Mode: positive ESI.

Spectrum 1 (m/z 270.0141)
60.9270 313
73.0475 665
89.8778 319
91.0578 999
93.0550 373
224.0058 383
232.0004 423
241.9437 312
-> Likely siloxane background ion. This scan alone may not settle the call. Confidence 0.93. Retention time: 0.1 min.

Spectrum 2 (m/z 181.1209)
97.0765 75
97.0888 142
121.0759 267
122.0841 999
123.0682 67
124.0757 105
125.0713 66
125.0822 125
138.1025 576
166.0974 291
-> Low-mass fragments fit 138.1025 C7H12N3+, 125.0822 C5H9N4+, 125.0713 C6H9N2O+, 124.0757 C7H10NO+, 121.0759 C7H9N2+. Retention time: 0.1 min.

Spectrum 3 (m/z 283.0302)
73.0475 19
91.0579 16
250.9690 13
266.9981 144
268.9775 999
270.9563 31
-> Likely inorganic or metal-containing ion. Confidence 0.80. Retention time: 0.1 min.

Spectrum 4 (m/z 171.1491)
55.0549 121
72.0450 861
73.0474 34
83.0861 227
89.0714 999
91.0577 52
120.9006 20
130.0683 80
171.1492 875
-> C9H19N2O+; most likely C9H18N2O as [M+H]+. No structure assigned. Confidence 0.90. Retention time: 0.2 min.
Peak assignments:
  m/z 171.1492 C9H19N2O+ precursor
  m/z 89.0714 C3H9N2O+
  m/z 83.0861 C6H11+
  m/z 72.0450 C3H6NO+
  m/z 55.0549 C4H7+
Ranked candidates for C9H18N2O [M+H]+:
  3-Cyclohexyl-1,1-dimethylurea, CN(C)C(=O)NC1CCCCC1 14%
  other 86%

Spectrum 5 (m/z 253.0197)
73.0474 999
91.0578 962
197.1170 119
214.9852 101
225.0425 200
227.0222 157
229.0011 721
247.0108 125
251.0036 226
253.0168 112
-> Probably not a sample metabolite as such: iron adduct ion, FeC7H17O4S+. Confidence 0.92. Retention time: 0.2 min.

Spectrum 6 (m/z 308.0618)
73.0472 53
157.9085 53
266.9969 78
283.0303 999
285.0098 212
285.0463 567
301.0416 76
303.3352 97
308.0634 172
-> Likely metal adduct ion. Confidence 0.62. Retention time: 0.2 min.

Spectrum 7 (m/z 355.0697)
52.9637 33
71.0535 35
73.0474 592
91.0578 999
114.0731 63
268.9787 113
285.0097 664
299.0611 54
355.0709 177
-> Likely siloxane background ion. Confidence 0.95. Retention time: 0.2 min.

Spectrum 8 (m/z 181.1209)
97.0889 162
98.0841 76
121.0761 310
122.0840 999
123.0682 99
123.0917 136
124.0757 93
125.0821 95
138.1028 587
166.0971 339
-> Low-mass fragments fit 138.1028 C7H12N3+, 125.0821 C5H9N4+, 124.0757 C7H10NO+, 123.0917 C7H11N2+, 121.0761 C7H9N2+. Retention time: 0.2 min.

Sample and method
Source given for the study: environmental samples
Mass spectrometer: Q Exactive HF
Preparation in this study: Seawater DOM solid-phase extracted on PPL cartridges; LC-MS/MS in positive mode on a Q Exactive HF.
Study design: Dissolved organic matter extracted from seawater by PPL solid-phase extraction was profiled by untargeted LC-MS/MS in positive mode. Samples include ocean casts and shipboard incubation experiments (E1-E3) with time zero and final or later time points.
Material: seawater dissolved organic matter
Setting: ocean cast 12
Method: LC-MS/MS positive mode, Q Exactive HF
Extract: PPL solid-phase extraction
Study: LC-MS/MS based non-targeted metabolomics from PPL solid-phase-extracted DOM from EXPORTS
